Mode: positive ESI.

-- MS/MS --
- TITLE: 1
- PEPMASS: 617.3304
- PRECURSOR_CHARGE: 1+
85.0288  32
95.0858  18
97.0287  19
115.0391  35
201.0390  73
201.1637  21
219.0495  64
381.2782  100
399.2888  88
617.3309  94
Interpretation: Tentative composition C34H49O10+. Eluted at 6.8 min.
Peak assignments: 85.0288 C4H5O2+ | 95.0858 C7H11+ | 97.0287 C5H5O2+ | 115.0391 C5H7O3+ | 201.1637 C15H21+ | 219.0495 C8H11O7+ | 381.2782 C26H37O2+ | 399.2888 C26H39O3+ | 617.3309 C34H49O10+ precursor

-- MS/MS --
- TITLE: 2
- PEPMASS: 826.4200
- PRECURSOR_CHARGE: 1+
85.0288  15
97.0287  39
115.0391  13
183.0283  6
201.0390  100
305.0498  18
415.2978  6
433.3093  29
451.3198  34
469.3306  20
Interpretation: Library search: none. No confident formula. Fragments with one fitting formula: 115.0391 C5H7O3+, 97.0287 C5H5O2+, 85.0288 C4H5O2+. Eluted at 7.1 min.

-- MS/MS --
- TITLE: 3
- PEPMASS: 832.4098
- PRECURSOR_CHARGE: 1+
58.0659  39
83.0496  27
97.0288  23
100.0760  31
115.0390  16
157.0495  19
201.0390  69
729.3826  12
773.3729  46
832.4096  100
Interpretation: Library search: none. No confident formula. Fragments with one fitting formula: 115.0390 C5H7O3+, 100.0760 C5H10NO+, 97.0288 C5H5O2+, 83.0496 C5H7O+, 58.0659 C3H8N+. Eluted at 7.4 min.

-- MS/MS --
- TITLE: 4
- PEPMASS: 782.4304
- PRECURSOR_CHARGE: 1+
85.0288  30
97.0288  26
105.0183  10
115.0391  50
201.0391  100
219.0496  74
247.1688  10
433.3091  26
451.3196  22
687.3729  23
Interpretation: Tentative composition C40H64NO14+. Eluted at 7.3 min.
Peak assignments: 85.0288 C4H5O2+ | 97.0288 C5H5O2+ | 105.0183 C3H5O4+ | 115.0391 C5H7O3+ | 219.0496 C8H11O7+ | 247.1688 C16H23O2+ | 433.3091 C30H41O2+ | 451.3196 C30H43O3+ | 687.3729 C38H55O11+ (C2H9NO3 lost)

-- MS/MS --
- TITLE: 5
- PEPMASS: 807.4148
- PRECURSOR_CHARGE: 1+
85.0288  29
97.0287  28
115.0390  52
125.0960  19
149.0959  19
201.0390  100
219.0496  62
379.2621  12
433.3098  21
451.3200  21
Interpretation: Tentative composition C42H63O15+. Eluted at 7.0 min.
Peak assignments: 85.0288 C4H5O2+ | 97.0287 C5H5O2+ | 115.0390 C5H7O3+ | 125.0960 C8H13O+ | 149.0959 C10H13O+ | 219.0496 C8H11O7+ | 379.2621 C26H35O2+ | 433.3098 C30H41O2+ | 451.3200 C30H43O3+

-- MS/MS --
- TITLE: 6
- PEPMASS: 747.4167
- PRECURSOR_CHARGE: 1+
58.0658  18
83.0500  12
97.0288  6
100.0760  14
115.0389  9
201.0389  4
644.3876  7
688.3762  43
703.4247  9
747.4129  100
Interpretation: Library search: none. No confident formula. Fragments with one fitting formula: 115.0389 C5H7O3+, 100.0760 C5H10NO+, 97.0288 C5H5O2+, 83.0500 C5H7O+, 58.0658 C3H8N+. Eluted at 7.2 min.

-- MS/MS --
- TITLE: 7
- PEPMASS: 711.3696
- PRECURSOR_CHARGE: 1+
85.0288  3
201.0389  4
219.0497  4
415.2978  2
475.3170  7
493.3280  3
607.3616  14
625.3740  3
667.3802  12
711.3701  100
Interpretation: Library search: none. Formula candidates: C35H55N2O13+ (84% of fragment height). Losses from the precursor: CO2 to 667.3802. Fragments with one fitting formula: 85.0288 C4H5O2+. Eluted at 7.3 min.

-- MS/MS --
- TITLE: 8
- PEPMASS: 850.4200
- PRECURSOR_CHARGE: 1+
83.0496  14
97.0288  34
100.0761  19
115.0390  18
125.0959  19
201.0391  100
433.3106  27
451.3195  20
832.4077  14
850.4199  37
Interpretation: Tentative composition C43H64NO16+. Another ion of the same compound would help confirm this. Eluted at 7.4 min.
Peak assignments: 83.0496 C5H7O+ | 97.0288 C5H5O2+ | 115.0390 C5H7O3+ | 125.0959 C8H13O+ | 433.3106 C30H41O2+ | 451.3195 C30H43O3+ | 850.4199 C43H64NO16+ precursor

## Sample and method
Species: Actaea racemosa
Acquired on: Orbitrap Fusion
Run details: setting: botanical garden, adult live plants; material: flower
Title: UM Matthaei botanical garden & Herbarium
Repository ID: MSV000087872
